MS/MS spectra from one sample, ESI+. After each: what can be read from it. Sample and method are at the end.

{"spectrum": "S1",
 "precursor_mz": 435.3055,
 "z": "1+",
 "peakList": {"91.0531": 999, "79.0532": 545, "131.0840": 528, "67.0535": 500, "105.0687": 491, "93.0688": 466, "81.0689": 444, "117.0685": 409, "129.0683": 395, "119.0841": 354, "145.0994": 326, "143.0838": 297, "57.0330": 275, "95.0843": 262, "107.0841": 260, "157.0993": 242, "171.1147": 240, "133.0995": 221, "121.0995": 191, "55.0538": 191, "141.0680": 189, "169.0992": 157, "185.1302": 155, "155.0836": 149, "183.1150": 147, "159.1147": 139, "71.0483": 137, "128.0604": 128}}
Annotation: Low-mass fragments fit 57.0330 C3H5O+, 55.0538 C4H7+. Elutes at 410 s.

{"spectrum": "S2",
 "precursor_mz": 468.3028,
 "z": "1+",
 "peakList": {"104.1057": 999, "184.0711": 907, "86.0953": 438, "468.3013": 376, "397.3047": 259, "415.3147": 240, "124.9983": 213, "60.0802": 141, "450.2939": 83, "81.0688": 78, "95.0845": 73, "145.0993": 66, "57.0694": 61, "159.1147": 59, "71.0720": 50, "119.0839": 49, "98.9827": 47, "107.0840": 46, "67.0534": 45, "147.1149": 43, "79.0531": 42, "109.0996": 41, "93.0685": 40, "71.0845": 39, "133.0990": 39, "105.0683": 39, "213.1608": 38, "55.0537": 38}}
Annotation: Low-mass fragments fit 60.0802 C3H10N+, 57.0694 C4H9+. Elutes at 410 s.

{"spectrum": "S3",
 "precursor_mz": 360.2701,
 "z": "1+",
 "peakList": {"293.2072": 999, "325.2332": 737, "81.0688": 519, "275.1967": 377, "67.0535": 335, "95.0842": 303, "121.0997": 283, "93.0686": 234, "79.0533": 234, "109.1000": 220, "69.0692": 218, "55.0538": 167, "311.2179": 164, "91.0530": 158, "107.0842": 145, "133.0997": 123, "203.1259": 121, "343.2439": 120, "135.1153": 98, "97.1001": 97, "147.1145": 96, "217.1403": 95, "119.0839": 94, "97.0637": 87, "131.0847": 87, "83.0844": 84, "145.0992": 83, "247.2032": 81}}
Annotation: Neutral losses: NH3 to 343.2439, H2O + NH3 to 325.2332. Low-mass fragments fit 55.0538 C4H7+. Elutes at 410 s.

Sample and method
Organism: Mus musculus
Mass spectrometer: Q Exactive
Method: Q Exactive
Material: feces
Strain: C57BL/6J
Study: Hyperglycemic Gut Antibiotic Resilience
